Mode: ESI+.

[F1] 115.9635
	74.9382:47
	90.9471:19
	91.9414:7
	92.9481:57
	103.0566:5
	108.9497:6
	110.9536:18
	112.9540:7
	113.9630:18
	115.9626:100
Likely inorganic or metal-containing ion. Estimated probability 0.80. Retention 883 s.

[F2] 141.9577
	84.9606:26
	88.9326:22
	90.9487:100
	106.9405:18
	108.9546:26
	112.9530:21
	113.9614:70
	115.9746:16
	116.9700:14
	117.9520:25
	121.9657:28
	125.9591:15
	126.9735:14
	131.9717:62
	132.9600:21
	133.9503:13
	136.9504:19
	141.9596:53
Likely inorganic or metal-containing ion. Estimated probability 0.80. Retention 886 s.

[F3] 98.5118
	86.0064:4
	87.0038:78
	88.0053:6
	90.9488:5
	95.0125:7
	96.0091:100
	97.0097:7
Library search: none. No formula scored well. Retention 886 s.

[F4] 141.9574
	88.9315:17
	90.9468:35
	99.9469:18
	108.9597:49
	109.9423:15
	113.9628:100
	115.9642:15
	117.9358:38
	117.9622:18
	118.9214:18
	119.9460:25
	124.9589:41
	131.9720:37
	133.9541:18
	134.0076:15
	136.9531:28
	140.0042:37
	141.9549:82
Likely inorganic or metal-containing ion. A better scan would help confirm this. Estimated probability 0.78. Retention 887 s.

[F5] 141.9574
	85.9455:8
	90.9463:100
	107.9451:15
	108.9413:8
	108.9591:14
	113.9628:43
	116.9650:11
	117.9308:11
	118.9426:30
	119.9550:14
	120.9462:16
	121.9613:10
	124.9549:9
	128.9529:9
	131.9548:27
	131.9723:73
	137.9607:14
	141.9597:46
Likely inorganic or metal-containing ion. A better scan would help confirm this. Estimated probability 0.78. Retention 887 s.

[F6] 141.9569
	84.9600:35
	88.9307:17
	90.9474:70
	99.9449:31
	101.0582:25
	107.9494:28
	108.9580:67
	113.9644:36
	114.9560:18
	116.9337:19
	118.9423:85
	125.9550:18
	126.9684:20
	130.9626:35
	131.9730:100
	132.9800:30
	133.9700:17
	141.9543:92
Likely inorganic or metal-containing ion. Estimated probability 0.80. Retention 888 s.

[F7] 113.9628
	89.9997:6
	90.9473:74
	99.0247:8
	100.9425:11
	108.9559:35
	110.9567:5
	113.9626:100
Probably not a sample metabolite as such: iron adduct ion, FeC2H4NO+. A better scan would help confirm this. Estimated probability 0.93. Retention 889 s.

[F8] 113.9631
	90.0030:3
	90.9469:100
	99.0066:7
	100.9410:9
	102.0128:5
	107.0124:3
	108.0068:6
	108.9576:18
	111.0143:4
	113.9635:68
Likely inorganic or metal-containing ion. Estimated probability 0.80. Retention 890 s.

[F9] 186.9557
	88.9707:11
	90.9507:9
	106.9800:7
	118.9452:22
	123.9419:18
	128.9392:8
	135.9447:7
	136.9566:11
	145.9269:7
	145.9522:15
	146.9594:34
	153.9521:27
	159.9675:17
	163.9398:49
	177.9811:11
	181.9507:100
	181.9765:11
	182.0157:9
Likely inorganic or metal-containing ion. A better scan would help confirm this. Estimated probability 0.78. Retention 890 s.

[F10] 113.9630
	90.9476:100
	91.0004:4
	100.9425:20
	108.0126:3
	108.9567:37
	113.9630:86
Likely inorganic or metal-containing ion. Estimated probability 0.80. Retention 890 s.

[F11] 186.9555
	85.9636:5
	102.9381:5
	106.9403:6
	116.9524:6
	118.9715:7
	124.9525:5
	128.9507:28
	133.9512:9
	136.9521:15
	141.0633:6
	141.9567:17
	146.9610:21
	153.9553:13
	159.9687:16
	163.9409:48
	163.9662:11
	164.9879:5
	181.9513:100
Likely inorganic or metal-containing ion. A better scan would help confirm this. Estimated probability 0.78. Retention 891 s.

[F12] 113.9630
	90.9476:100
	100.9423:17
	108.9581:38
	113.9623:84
Likely inorganic or metal-containing ion. Estimated probability 0.80. Retention 892 s.

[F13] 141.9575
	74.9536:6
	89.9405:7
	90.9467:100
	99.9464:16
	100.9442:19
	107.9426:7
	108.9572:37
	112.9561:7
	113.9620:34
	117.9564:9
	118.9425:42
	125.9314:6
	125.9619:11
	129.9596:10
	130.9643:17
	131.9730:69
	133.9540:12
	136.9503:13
Likely inorganic or metal-containing ion. Estimated probability 0.80. Retention 892 s.

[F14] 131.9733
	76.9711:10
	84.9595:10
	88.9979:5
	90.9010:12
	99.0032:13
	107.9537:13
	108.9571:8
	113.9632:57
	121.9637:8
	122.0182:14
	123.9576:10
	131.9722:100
Probably not a sample metabolite as such: iron adduct ion, FeC2H6NO2+. A better scan would help confirm this. Estimated probability 0.95. Retention 893 s.

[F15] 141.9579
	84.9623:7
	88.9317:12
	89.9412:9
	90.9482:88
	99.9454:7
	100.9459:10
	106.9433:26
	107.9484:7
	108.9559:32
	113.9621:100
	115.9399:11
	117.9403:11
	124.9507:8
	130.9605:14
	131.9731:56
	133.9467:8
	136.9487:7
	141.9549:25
Likely inorganic or metal-containing ion. Estimated probability 0.80. Retention 893 s.

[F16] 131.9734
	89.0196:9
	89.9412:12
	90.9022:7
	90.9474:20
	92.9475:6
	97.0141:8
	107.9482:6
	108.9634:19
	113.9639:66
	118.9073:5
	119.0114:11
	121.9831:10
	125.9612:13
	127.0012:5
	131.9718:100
Likely inorganic or metal-containing ion. A better scan would help confirm this. Estimated probability 0.78. Retention 894 s.

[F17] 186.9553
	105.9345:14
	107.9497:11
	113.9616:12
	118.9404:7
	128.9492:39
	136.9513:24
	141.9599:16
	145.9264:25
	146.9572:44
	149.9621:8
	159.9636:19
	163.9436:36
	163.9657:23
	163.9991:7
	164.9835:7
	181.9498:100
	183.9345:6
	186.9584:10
Likely inorganic or metal-containing ion. Estimated probability 0.80. Retention 894 s.

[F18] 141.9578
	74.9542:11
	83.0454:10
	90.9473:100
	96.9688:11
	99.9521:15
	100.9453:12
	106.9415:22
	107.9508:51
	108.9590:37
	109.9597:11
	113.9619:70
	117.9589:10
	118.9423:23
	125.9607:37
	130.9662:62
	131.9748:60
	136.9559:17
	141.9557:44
Likely inorganic or metal-containing ion. Estimated probability 0.80. Retention 895 s.

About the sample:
Sample origin: Citrus sinensis
Instrument: maXis 4G
This injection: extract: ethanol (100%); material: leaf
Dataset: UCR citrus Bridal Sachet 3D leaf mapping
